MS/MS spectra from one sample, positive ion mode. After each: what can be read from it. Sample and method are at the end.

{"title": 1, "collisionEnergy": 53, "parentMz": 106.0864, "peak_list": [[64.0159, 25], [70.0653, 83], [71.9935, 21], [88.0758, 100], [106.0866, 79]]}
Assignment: Likely formula C4H11NO2 ([M+H]+, ion C4H12NO2+). The spectrum may be mixed. It comes off at 630 s.
Chance of each structure for C4H11NO2 [M+H]+: Diethanolamine, OCCNCCO (0.26) | not listed (0.74)
Fragment ions: m/z 70.0653 C4H8N+ (loss of 2 H2O) | m/z 88.0758 C4H10NO+ (loss of H2O) | m/z 106.0866 precursor

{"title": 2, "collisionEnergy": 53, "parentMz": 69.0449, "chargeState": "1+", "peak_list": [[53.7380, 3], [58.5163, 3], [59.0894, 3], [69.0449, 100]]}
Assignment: Composition C3H5N2+; not identified further. May be an in-source fragment. It comes off at 925 s.

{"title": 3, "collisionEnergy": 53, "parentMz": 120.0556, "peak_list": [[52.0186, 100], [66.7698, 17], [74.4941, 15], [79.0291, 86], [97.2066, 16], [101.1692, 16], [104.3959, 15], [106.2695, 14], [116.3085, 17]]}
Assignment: Composition C6H6N3+; not identified further. It comes off at 784 s.
Fragment ions: m/z 52.0186 C3H2N+ (loss of C3H4N2) | m/z 79.0291 C4H3N2+ (loss of C2H3N)

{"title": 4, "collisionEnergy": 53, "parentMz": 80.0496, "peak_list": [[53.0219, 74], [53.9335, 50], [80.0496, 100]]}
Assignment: Tentative composition C5H6N+. May be an in-source fragment. The spectrum may be mixed. It comes off at 636 s.

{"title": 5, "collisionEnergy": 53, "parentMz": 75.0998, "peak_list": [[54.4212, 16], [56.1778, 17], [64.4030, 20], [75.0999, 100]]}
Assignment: Tentative composition C4H12N+. The selected precursor is its M+1 isotope peak. It comes off at 851 s.

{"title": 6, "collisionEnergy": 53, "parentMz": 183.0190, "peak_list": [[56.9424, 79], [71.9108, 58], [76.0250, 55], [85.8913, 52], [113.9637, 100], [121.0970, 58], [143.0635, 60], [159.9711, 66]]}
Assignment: Likely inorganic or metal-containing ion. The spectrum may be mixed. It comes off at 727 s.

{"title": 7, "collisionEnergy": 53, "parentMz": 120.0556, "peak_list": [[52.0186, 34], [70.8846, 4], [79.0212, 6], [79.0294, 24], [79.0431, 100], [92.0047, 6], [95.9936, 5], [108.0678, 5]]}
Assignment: Composition C6H6N3+; not identified further. A better scan would help confirm this. It comes off at 717 s.

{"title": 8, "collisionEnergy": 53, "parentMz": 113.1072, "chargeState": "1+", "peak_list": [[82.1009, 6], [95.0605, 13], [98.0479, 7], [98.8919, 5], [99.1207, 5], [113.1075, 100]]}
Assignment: Tentative composition C6H13N2+. It comes off at 765 s.

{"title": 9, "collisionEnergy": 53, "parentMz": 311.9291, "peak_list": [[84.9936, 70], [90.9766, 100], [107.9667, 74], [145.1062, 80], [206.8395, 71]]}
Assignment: Likely inorganic or metal-containing ion. It comes off at 707 s.

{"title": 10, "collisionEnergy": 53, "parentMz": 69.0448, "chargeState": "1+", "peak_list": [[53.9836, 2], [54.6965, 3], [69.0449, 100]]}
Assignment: Composition C3H5N2+; not identified further. May be an in-source fragment. It comes off at 813 s.

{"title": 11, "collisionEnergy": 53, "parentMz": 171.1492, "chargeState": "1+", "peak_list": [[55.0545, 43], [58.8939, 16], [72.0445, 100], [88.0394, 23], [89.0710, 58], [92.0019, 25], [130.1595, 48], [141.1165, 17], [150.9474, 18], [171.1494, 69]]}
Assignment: Tentatively 3-Cyclohexyl-1,1-dimethylurea, CN(C)C(=O)NC1CCCCC1 (C9H18N2O, [M+H]+). A better scan would help confirm this. It comes off at 652 s.
Chance of each structure for C9H18N2O [M+H]+: 3-Cyclohexyl-1,1-dimethylurea, CN(C)C(=O)NC1CCCCC1 (0.50) | not listed (0.50)
Fragment ions: m/z 55.0545 C4H7+ | m/z 72.0445 C3H6NO+ (loss of C6H13N) | m/z 89.0710 C3H9N2O+ (loss of C6H10) | m/z 171.1494 precursor

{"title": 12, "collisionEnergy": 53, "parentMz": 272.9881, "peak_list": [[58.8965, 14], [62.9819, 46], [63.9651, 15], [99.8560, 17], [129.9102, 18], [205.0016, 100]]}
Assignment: Likely inorganic or metal-containing ion. It comes off at 736 s.

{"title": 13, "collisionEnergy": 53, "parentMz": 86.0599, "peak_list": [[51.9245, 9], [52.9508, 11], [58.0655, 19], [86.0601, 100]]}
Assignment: Tentative composition C4H8NO+. It comes off at 880 s.

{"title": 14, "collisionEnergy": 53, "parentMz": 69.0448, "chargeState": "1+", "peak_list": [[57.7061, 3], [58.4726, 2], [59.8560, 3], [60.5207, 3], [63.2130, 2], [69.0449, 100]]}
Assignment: Tentative composition C3H5N2+. May be an in-source fragment. It comes off at 947 s.

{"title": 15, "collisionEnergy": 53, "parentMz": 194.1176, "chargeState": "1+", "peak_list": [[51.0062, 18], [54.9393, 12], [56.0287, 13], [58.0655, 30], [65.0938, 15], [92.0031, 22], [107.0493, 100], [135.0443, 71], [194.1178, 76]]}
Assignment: Losses from the precursor: C3H9N to 135.0443. It comes off at 633 s.

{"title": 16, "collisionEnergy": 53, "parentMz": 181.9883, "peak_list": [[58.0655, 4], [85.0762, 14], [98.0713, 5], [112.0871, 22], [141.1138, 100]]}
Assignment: Not annotated. It comes off at 630 s.

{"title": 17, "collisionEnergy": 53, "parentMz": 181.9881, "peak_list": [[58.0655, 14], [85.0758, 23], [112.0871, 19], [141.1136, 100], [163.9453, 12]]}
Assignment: Unknown. It comes off at 820 s.

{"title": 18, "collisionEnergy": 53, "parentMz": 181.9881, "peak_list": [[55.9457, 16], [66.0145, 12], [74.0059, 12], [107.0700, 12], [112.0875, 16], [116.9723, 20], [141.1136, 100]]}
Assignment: Unassigned. It comes off at 912 s.

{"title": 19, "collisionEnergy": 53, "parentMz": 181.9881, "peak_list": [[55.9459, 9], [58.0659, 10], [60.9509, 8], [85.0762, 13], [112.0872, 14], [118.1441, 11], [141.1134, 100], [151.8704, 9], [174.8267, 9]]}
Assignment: Unknown. It comes off at 867 s.

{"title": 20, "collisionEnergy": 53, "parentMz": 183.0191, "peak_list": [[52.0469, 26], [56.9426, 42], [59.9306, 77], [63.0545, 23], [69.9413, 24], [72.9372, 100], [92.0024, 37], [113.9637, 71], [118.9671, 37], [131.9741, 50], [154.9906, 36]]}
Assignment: Likely inorganic or metal-containing ion. The spectrum may be mixed. It comes off at 772 s.

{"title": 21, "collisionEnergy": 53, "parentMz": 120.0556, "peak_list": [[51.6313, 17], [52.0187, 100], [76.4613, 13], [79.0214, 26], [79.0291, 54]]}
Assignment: Composition C6H6N3+; not identified further. It comes off at 762 s.
Fragment ions: m/z 52.0187 C3H2N+ (loss of C3H4N2) | m/z 79.0291 C4H3N2+ (loss of C2H3N)

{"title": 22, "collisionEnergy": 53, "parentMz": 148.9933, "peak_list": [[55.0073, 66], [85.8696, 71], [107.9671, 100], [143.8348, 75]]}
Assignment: Likely inorganic or metal-containing ion. It comes off at 870 s.

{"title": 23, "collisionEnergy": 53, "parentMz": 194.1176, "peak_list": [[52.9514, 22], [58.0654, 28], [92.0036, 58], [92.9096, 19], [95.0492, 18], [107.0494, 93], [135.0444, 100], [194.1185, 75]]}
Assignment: Losses from the precursor: C3H9N to 135.0444. It comes off at 678 s.

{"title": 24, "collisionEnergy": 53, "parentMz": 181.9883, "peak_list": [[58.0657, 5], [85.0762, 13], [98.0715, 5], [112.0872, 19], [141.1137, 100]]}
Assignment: No confident match or formula. It comes off at 652 s.

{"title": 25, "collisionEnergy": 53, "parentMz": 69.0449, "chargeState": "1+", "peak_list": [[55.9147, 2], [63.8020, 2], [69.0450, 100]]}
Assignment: Tentative composition C3H5N2+. May be an in-source fragment. It comes off at 678 s.

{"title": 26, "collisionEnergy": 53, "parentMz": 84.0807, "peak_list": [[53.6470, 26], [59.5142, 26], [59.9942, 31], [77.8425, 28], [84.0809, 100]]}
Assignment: Composition C5H10N+; not identified further. May be an in-source fragment. Some main peaks are unassigned, so the spectrum may be mixed. The spectrum may be mixed. It comes off at 787 s.

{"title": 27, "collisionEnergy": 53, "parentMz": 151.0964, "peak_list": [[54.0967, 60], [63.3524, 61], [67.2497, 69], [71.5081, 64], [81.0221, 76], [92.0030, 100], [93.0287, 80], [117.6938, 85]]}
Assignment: Tentative composition C6H15O4+. Some main peaks are unassigned, so the spectrum may be mixed. The spectrum may be mixed. It comes off at 948 s.

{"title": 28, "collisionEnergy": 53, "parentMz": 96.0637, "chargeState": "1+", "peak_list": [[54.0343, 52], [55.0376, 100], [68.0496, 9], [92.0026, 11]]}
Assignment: Composition C5H7N2+; not identified further. The selected precursor is its M+1 isotope peak. It comes off at 671 s.

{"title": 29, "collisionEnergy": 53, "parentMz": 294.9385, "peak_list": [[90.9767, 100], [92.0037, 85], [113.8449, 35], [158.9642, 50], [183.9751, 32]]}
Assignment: Likely inorganic or metal-containing ion. It comes off at 730 s.

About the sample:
Acquired on: Thermo Q Exactive Orbitrap
Run type: blank
Study: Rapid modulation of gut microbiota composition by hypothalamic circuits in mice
